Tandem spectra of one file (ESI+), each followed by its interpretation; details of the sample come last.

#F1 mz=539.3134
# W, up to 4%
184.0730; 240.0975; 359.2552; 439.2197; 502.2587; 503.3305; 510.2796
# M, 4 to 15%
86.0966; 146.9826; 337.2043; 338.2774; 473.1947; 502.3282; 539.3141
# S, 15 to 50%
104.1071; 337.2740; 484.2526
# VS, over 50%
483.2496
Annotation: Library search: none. No formula scored well. Losses from the precursor: C4H8 to 483.2496. By mass alone: 104.1071 C5H14NO+. Possible markers: 104.1071 (choline). tR 411 s.

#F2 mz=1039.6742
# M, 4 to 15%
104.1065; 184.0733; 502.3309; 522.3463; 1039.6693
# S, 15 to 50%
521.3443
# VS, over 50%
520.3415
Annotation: Best ion formula, uncertain: C52H101N2O14P2+. Much of the strong signal is not assigned to this ion. tR 411 s.

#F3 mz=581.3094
# W, up to 4%
95.0869; 109.0295; 109.0994; 156.0135; 163.1459; 243.0262; 419.2554; 427.3081
# M, 4 to 15%
98.9841 [H4O4P+]; 121.1007 [C9H13+]; 135.1160 [C10H15+]; 247.2424 [C18H31+]; 266.2547; 317.0625 [C9H18O10P+]; 340.2907
# S, 15 to 50%
265.2527 [C18H33O+]; 339.2900 [C21H39O3+]
# VS, over 50%
155.0108 [C3H8O5P+]
Annotation: Tentatively the lipid LPI 18:1 (C27H51O12P, [M+H-H2O]+). Confidence 0.53. tR 418 s.

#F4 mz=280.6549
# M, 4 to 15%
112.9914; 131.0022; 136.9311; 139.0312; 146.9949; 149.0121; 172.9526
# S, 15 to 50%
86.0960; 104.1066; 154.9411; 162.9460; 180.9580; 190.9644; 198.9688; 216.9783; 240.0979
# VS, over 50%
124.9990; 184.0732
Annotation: Likely inorganic or metal-containing ion. This scan alone may not settle the call. Confidence 0.70. tR 426 s.

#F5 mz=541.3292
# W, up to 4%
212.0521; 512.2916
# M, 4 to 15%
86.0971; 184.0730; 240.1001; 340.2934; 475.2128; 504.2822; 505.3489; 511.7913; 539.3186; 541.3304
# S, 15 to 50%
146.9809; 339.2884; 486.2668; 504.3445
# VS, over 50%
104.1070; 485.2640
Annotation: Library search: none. No formula scored well. Losses from the precursor: C4H8 to 485.2640. By mass alone: 104.1070 C5H14NO+, 86.0971 C5H12N+. Possible markers: 104.1070 (choline). tR 433 s.

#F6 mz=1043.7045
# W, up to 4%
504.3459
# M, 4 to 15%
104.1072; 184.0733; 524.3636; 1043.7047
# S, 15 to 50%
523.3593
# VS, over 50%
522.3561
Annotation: Composition C52H105N2O14P2+; not identified further. Much of the strong signal is not assigned to this ion. tR 433 s.

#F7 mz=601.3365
# W, up to 4%
97.1008; 98.9847; 173.0229; 221.1512; 261.0286; 267.2670; 341.2383; 343.3113
# M, 4 to 15%
335.0752 [C9H20O11P+]; 339.2915
# S, 15 to 50%
155.0108 [C3H8O5P+]; 342.3109
# VS, over 50%
341.3053 [C21H41O3+]
Annotation: Likely the lipid LPI 18:0 (C27H53O12P, [M+H]+). Confidence 0.77. tR 446 s.

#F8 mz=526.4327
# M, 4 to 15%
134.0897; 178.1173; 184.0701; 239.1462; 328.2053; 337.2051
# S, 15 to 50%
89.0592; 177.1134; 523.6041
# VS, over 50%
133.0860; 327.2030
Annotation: Composition C27H60NO8+; not identified further. Class: Organooxygen compounds. This scan alone may not settle the call. Confidence 0.96. tR 489 s.

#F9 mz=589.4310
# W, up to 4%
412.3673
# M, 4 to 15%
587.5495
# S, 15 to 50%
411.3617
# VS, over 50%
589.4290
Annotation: Best ion formula, uncertain: C30H62NaO9+. Another ion of the same compound would help confirm this. Confidence 0.75. tR 511 s.

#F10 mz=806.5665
# M, 4 to 15%
86.0964 [C5H12N+]; 600.5071 [C35H71NO4P+]; 625.5093; 749.5090 [C43H74O8P+ loss of C3H7N]
# S, 15 to 50%
184.0730 [C5H15NO4P+]; 599.5045 [C39H67O4+]; 601.5196 [C39H69O4+]; 621.4850; 622.4902; 623.5007; 624.5046; 745.4788; 746.4832; 747.4936 [C43H72O8P+ loss of C3H9N]; 748.4985 [C43H73O8P+•]
# VS, over 50%
146.9814; 804.5518; 806.5662 [C46H81NO8P+ precursor]
Annotation: Composition C46H81NO8P+; not identified further. This scan alone may not settle the call. Confidence 0.91. tR 543 s.

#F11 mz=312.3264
# W, up to 4%
270.2785 [C17H36NO+ loss of C3H6]
# M, 4 to 15%
88.0750 [C4H10NO+]
# VS, over 50%
312.3260 [C20H42NO+ precursor]
Annotation: Best ion formula, uncertain: C20H42NO+. Confidence 0.73. tR 566 s.

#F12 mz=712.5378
# W, up to 4%
135.1187
# M, 4 to 15%
231.2097 [C17H27+]; 248.2361 [C17H30N+]; 262.2491; 272.2596 [C16H34NO2+]; 278.2479 [C18H32NO+]; 502.4567; 514.4608 [C34H60NO2+ loss of C6H14O7]; 515.4647; 516.4750 [C34H62NO2+ loss of C6H12O7]; 533.4764; 573.4873 [C37H65O4+ loss of C3H9NO5]; 576.5113 [C37H68O4+•]; 694.5231 [C40H72NO8+ loss of H2O]
# S, 15 to 50%
261.2407; 532.4741 [C34H62NO3+ loss of C6H12O6]; 575.5033 [C37H67O4+ loss of C3H7NO5]
# VS, over 50%
260.2372 [C18H30N+]
Annotation: Tentatively the lipid HexCer 34:3;O3 (C40H73NO9, [M+H]+). Confidence 0.67. tR 577 s.

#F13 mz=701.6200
# W, up to 4%
105.0688; 602.5301; 698.9682
# M, 4 to 15%
355.3012 [C25H39O+]; 367.2996 [C26H39O+]; 386.3357; 600.5076; 601.5215; 603.5336 [C39H71O4+ loss of C5H10N2]; 666.5996; 698.4664; 699.4775; 699.9784
# S, 15 to 50%
385.3304; 401.3543 [C26H45N2O+]; 402.3578; 665.5988 [C44H77N2O2+ loss of 2 H2O]
# VS, over 50%
384.3254 [C26H42NO+]
Annotation: Best ion formula, uncertain: C44H81N2O4+. Confidence 0.67. tR 578 s.
Possible structures for C44H80N2O4 [M+H]+ (probability): 0.28 CCCCCCC(O)CCCCCCCCCCC(=O)NCc1cccc(CNC(=O)CCCCCCCCCCC(O)CCCCCC)c1 | 0.17 CCCCCCC(O)CCCCCCCCCCC(=O)NCc1ccc(CNC(=O)CCCCCCCCCCC(O)CCCCCC)cc1 | 0.03 CCCCCCCC(O)CCCCCCCCCC(=O)NCc1cccc(CNC(=O)CCCCCCCCCC(O)CCCCCCC)c1 | 0.52 not listed

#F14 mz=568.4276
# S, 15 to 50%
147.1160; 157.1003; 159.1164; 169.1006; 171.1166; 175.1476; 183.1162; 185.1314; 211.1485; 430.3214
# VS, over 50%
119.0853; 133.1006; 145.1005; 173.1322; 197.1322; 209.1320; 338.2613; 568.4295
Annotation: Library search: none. Ranked ion formulas (unconfirmed): C36H59NO2P+ (score 0.09, explains 100%). By mass alone: 173.1322 C13H17+, 171.1166 C13H15+, 169.1006 C13H13+, 159.1164 C12H15+, 157.1003 C12H13+, 147.1160 C11H15+, 145.1005 C11H13+, 133.1006 C10H13+, 119.0853 C9H11+. tR 580 s.

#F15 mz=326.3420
# W, up to 4%
74.0619
# M, 4 to 15%
324.3302
# S, 15 to 50%
284.2951 [C18H38NO+ loss of C3H6]
# VS, over 50%
326.3408 [C21H44NO+ precursor]
Annotation: Composition C21H44NO+; not identified further. This scan alone may not settle the call. Confidence 0.95. tR 591 s.
Possible structures for C21H43NO [M+H]+ (probability): 0.13 N-propyloctadecanamide, CCCCCCCCCCCCCCCCCC(=O)NCCC | 0.03 N-propan-2-yloctadecanamide, CCCCCCCCCCCCCCCCCC(=O)NC(C)C | 0.84 not listed

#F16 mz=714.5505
# W, up to 4%
233.2258; 313.2732
# M, 4 to 15%
245.2259 [C18H29+]; 250.2527 [C17H32N+]; 272.2580 [C16H34NO2+]; 306.2789 [C20H36NO+]; 504.4778 [C33H62NO2+]; 517.4811; 518.4931 [C34H64NO2+ loss of C6H12O7]; 535.4920; 575.5034 [C37H67O4+ loss of C3H9NO5]; 696.5436 [C40H74NO8+ loss of H2O]; 697.5451
# S, 15 to 50%
263.2554; 280.2628 [C18H34NO+]; 516.4787 [C34H62NO2+ loss of C6H14O7]; 534.4891 [C34H64NO3+ loss of C6H12O6]
# VS, over 50%
262.2523 [C18H32N+]
Annotation: Tentatively the lipid HexCer 34:2;O3 (C40H75NO9, [M+H]+). Confidence 0.53. tR 596 s.

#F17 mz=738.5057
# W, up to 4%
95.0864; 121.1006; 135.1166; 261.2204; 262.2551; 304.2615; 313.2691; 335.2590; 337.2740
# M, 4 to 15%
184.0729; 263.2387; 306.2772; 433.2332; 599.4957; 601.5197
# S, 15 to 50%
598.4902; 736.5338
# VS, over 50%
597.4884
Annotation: Best ion formula, uncertain: C39H74NNaO8P+. Another ion of the same compound would help confirm this. Confidence 0.90. tR 606 s.

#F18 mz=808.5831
# W, up to 4%
265.2537 [C18H33O+]
# M, 4 to 15%
86.0967 [C5H12N+]; 164.9920 [C2H7NaO5P+]; 467.2565; 504.3469; 604.5396; 605.5509 [C39H73O4+]; 627.5301; 752.5278
# S, 15 to 50%
603.5376; 626.5217; 750.5164 [C41H76NaO8P+•]; 751.5230 [C41H77NaO8P+ loss of C3H7N]
# VS, over 50%
146.9812 [C2H5NaO4P+]; 184.0728; 625.5170; 749.5107 [C41H75NaO8P+ loss of C3H9N]; 808.5832 [C44H84NNaO8P+ precursor]
Annotation: Likely the lipid PC 36:2 (C44H84NO8P, [M+Na]+). Another ion of the same compound would help confirm this. Confidence 0.87. tR 608 s.

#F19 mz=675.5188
# W, up to 4%
313.2738 [C19H37O3+]; 337.2734 [C21H37O3+]; 338.2457 [C20H34O4+•]; 339.2883; 575.5038 [C37H67O4+ loss of C2H5NaO3]; 576.5140; 577.5209 [C37H69O4+ loss of C2H3NaO3]; 578.5302
# M, 4 to 15%
337.2335 [C18H34NaO4+]; 393.2634 [C23H37O5+]
# S, 15 to 50%
673.5029
# VS, over 50%
675.5175 [C39H72NaO7+ precursor]
Annotation: Composition C39H72NaO7+; not identified further. Confidence 0.96. tR 626 s.

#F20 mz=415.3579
# M, 4 to 15%
123.0809 [C8H11O+]; 137.0598 [C8H9O2+]; 163.0742 [C10H11O2+]; 178.0947; 191.1052 [C12H15O2+]; 205.1203; 413.3370
# S, 15 to 50%
153.0535; 177.0928
# VS, over 50%
151.0747 [C9H11O2+]
Annotation: Best ion formula, uncertain: C28H47O2+. Confidence 0.60. tR 627 s.
Possible structures for C28H46O2 [M+H]+ (probability): 0.19 CC(C)=CCCC(C)CCCC(C)CCCC1(C)CCc2c(C)c(O)cc(C)c2O1 | 0.18 CC(C)=CCCC(C)CCCC(C)CCCC1(C)CCc2cc(O)c(C)c(C)c2O1 | 0.63 not listed

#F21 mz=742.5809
# M, 4 to 15%
280.2625 [C18H34NO+]; 309.2970; 339.2896 [C21H39O3+]; 545.5158; 599.5020 [C39H67O4+ loss of C3H13NO5]; 601.5138 [C39H69O4+ loss of C3H11NO5]; 603.5334 [C39H71O4+ loss of C3H9NO5]
# S, 15 to 50%
263.2574; 307.2820; 313.2729 [C19H37O3+]; 337.2769 [C24H35N+•]; 433.2321 [C20H35NO9+•]; 434.2329; 544.5118; 562.5223
# VS, over 50%
262.2519 [C18H32N+]; 306.2806 [C20H36NO+]; 308.2953 [C20H38NO+]
Annotation: C42H80NO9+; most likely C42H79NO9 as [M+H]+. No structure assigned. Confidence 0.93. tR 636 s.

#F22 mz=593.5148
# W, up to 4%
137.1319; 149.1323; 163.1481; 315.2761; 339.2846
# M, 4 to 15%
95.0841; 109.1005 [C8H13+]; 123.1159 [C9H15+]; 239.2359 [C16H31O+]; 245.2267 [C18H29+]; 257.2443; 263.2360 [C18H31O+]; 576.5058
# S, 15 to 50%
314.2746; 338.2753; 575.5049 [C37H67O4+ loss of H2O]
# VS, over 50%
313.2729 [C19H37O3+]; 337.2726 [C21H37O3+]
Annotation: Best ion formula, uncertain: C37H69O5+. tR 638 s.

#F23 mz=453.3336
# W, up to 4%
189.0408
# M, 4 to 15%
188.0388; 205.0466
# S, 15 to 50%
453.3338 [C28H46NaO3+ precursor]
# VS, over 50%
187.0357 [C9H8NaO3+]
Annotation: Best ion formula, uncertain: C28H46NaO3+. Confidence 0.58. tR 640 s.
Possible structures for C28H46O3 [M+Na]+ (probability): 0.11 Cc1c(O)cc2c(c1C=O)OC(C)(CCCC(C)CCCC(C)CCCC(C)C)CC2 | 0.10 Cc1cc(O)c(C=O)c2c1OC(C)(CCCC(C)CCCC(C)CCCC(C)C)CC2 | 0.06 CC(=O)c1c(O)ccc2c1OC(C)(CCCC(C)CCCC(C)CCCC(C)C)CC2 | 0.04 CC(=O)c1cc2c(cc1O)OC(C)(CCCC(C)CCCC(C)CCCC(C)C)CC2 | 0.69 not listed

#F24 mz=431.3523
# M, 4 to 15%
168.0743; 177.0912 [C11H13O2+]; 179.0686; 179.1066 [C11H15O2+]; 189.0897 [C12H13O2+]; 191.1070 [C12H15O2+]; 203.1065 [C13H15O2+]; 205.1220 [C13H17O2+]; 207.1004 [C12H15O3+]; 221.1149; 429.3731
# S, 15 to 50%
137.0593 [C8H9O2+]; 151.0752 [C9H11O2+]; 165.0539 [C9H9O3+]; 193.0855 [C11H13O3+]; 431.3520 [C28H47O3+ precursor]
# VS, over 50%
165.0914 [C10H13O2+]; 167.0699 [C9H11O3+]
Annotation: C28H47O3+; most likely C28H46O3 as [M+H]+. No structure assigned. Confidence 0.71. tR 644 s.
Possible structures for C28H46O3 [M+H]+ (probability): 0.11 CC1=C(C)C2=C(CCC(C)(CCCC(C)CCCC(C)CCCC(C)C)O2)C(=O)C1=O | 0.06 CC(=CCC1=C(O)C(C)=C(C)C(=O)C1=O)CCCC(C)CCCC(C)CCCC(C)C | 0.05 Cc1c(O)cc2c(c1C)OC(C)(CCCC(C)CCCC(C)CCCC(C)C)CC2=O | 0.03 Cc1c(O)cc2c(c1C=O)OC(C)(CCCC(C)CCCC(C)CCCC(C)C)CC2 | 0.75 not listed

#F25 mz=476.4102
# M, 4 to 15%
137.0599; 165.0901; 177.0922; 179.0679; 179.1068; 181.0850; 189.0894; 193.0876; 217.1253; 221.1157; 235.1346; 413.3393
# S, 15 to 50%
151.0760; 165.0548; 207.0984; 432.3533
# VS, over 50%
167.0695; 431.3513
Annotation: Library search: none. Ranked ion formulas (unconfirmed): C30H54NO3+ (score 0.74, explains 75%). If right, neutral C30H53NO3, [M+H]+. If C30H54NO3+: fragment formulas: 431.3513 C28H47O3+, 413.3393 C28H45O2+, 221.1157 C13H17O3+, 189.0894 C12H13O2+, 181.0850 C10H13O3+, 179.1068 C11H15O2+, 167.0695 C9H11O3+, 165.0901 C10H13O2+, 165.0548 C9H9O3+, 151.0760 C9H11O2+, 137.0599 C8H9O2+. Losses from the precursor: C2H7N to 431.3513. tR 644 s.

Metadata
Source given for the study: food metagenome
Mass spectrometer: maXis
Food type: Pistachio_nuts
Extract: ethanol
Method: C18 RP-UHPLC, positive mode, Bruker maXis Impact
Material: Wonderful Roasted and Salted Pistachios
Setting: food
Study: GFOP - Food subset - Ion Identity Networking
